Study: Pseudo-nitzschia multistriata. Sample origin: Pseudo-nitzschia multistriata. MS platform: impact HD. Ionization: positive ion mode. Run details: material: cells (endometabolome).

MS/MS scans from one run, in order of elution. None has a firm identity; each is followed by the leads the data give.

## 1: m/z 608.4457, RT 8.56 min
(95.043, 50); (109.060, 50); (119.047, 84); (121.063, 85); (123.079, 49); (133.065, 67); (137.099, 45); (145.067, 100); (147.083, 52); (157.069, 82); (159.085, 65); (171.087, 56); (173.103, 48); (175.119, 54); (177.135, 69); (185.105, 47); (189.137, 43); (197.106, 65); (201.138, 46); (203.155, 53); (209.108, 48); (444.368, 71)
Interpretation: Small ions: 173.103 C6H13N4O2+.

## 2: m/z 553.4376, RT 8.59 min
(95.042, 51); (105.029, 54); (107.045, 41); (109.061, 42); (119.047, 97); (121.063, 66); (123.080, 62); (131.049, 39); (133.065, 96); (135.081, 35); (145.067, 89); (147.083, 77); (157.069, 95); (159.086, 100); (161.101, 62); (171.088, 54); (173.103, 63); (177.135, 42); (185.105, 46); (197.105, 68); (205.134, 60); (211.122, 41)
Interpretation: Small ions: 173.103 C6H13N4O2+.

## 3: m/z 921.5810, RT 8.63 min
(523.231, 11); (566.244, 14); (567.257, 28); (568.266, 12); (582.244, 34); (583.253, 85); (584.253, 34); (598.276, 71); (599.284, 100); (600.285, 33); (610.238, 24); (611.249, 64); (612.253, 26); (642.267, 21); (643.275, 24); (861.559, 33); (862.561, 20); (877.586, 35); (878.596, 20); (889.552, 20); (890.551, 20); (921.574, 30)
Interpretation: Precursor loses CH4O to 889.552, C2H4O2 to 861.559.

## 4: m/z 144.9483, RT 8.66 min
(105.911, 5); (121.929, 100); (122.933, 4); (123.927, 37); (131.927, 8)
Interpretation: Likely inorganic or metal-containing ion.

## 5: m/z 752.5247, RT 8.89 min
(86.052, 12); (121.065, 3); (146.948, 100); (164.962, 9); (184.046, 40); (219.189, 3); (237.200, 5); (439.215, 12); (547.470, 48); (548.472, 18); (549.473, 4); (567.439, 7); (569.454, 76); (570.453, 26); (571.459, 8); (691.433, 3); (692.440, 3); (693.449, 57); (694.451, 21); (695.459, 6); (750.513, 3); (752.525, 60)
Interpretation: Precursor loses C3H9N to 693.449. Tentative formulas, best first: C42H75NO8P+, score 0.66. Top candidate: [M+H]+ of C42H74NO8P. If C42H75NO8P+: main product ions: 693.449 C39H66O8P+, 570.453 C36H60NO4+, 569.454 C30H66O7P+, 567.439 C30H64O7P+, 547.470 C35H63O4+, 146.948 C3O5P+.

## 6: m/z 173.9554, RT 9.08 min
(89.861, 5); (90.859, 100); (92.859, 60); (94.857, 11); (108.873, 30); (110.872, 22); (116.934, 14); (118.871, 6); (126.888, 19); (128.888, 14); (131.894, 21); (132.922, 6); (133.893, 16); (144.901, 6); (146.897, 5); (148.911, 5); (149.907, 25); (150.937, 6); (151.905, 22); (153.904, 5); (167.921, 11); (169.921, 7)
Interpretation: Likely inorganic or metal-containing ion.

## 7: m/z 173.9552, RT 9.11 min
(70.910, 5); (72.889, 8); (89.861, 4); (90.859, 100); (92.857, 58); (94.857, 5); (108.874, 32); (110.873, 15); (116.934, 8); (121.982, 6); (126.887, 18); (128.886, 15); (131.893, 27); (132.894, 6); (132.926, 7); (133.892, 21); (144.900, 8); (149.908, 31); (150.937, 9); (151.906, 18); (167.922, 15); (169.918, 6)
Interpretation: Likely inorganic or metal-containing ion.

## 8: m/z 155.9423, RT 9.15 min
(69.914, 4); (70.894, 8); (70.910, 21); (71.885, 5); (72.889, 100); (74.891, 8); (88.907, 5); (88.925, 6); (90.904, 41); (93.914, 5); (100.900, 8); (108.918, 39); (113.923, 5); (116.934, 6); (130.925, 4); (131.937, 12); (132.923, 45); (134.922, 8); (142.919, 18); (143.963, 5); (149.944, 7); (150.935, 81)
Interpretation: Likely inorganic or metal-containing ion.

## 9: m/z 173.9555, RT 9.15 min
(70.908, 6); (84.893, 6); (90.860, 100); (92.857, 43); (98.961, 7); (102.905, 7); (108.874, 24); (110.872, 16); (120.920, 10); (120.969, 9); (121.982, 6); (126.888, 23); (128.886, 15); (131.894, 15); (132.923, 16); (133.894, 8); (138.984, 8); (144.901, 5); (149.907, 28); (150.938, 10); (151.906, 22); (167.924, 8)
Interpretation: Likely inorganic or metal-containing ion.

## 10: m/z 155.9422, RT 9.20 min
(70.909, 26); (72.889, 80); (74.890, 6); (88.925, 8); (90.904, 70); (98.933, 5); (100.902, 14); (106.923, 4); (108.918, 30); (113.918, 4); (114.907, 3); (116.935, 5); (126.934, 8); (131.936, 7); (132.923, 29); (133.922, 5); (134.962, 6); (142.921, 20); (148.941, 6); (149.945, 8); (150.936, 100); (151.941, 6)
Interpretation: Likely inorganic or metal-containing ion.

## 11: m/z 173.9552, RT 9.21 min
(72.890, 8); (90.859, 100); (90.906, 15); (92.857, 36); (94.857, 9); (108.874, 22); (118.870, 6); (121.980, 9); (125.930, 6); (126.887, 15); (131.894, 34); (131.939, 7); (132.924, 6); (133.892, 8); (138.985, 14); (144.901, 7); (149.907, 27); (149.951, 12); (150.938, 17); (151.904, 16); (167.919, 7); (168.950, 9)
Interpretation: Likely inorganic or metal-containing ion.

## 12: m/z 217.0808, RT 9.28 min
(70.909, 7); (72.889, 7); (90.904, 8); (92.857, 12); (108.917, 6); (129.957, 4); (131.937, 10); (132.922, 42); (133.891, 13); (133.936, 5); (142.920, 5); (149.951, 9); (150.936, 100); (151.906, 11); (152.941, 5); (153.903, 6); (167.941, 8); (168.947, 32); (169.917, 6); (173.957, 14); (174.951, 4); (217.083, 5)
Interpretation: Likely inorganic or metal-containing ion.

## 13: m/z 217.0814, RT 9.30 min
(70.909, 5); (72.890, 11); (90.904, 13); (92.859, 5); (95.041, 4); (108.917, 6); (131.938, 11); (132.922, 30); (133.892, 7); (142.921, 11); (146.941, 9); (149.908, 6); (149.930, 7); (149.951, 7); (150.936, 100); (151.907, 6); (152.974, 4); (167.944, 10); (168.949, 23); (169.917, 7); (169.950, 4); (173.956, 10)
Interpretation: Likely inorganic or metal-containing ion.

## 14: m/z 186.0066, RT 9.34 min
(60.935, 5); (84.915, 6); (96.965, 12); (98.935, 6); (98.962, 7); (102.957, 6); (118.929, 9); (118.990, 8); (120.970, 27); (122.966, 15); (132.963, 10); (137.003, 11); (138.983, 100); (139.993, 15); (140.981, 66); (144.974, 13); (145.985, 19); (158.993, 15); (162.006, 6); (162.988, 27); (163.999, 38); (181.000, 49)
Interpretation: Likely inorganic or metal-containing ion.

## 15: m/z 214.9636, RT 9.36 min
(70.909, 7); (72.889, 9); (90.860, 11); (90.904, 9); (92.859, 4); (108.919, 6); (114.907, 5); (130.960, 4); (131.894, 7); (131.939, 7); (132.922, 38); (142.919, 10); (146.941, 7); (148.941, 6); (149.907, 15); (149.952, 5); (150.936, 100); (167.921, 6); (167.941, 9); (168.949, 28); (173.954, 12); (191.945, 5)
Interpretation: Likely inorganic or metal-containing ion.

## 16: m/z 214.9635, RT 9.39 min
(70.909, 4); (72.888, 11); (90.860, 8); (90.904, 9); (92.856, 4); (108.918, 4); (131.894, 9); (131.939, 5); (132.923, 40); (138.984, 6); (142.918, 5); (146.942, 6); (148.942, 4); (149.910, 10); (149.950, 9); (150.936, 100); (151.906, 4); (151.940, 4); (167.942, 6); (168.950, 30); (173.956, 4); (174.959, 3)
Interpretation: Likely inorganic or metal-containing ion.

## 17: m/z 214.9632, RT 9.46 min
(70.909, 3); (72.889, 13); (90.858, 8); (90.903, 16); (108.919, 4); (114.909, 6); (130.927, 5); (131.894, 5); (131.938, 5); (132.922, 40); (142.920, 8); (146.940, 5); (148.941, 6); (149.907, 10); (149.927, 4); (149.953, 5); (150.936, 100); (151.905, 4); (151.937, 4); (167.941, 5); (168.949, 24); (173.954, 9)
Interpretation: Likely inorganic or metal-containing ion.

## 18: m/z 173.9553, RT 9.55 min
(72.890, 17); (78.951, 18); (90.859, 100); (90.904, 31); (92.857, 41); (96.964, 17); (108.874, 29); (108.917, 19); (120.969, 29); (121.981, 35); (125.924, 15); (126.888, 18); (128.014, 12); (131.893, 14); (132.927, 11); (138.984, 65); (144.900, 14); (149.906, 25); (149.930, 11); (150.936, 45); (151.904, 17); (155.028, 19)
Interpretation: Likely inorganic or metal-containing ion.

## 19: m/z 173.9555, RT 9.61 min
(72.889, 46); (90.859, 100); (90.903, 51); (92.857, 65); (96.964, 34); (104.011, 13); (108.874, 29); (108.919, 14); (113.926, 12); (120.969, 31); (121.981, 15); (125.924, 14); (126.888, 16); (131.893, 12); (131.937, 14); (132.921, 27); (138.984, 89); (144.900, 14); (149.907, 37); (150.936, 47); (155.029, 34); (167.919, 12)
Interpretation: Likely inorganic or metal-containing ion.

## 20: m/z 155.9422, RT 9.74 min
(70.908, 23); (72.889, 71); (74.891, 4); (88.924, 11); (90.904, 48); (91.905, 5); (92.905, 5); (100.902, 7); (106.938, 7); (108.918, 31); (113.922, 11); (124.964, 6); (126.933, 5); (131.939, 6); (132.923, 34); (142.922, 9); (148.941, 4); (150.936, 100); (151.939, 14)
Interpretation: Likely inorganic or metal-containing ion.

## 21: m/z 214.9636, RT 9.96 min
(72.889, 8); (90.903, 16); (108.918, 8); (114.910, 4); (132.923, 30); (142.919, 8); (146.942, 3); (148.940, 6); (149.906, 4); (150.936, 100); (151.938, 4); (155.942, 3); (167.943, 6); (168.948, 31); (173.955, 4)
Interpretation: Likely inorganic or metal-containing ion.

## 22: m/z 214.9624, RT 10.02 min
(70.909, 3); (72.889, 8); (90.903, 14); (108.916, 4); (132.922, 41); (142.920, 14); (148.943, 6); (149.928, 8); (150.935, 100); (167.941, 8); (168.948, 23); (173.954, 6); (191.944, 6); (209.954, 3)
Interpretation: Likely inorganic or metal-containing ion.
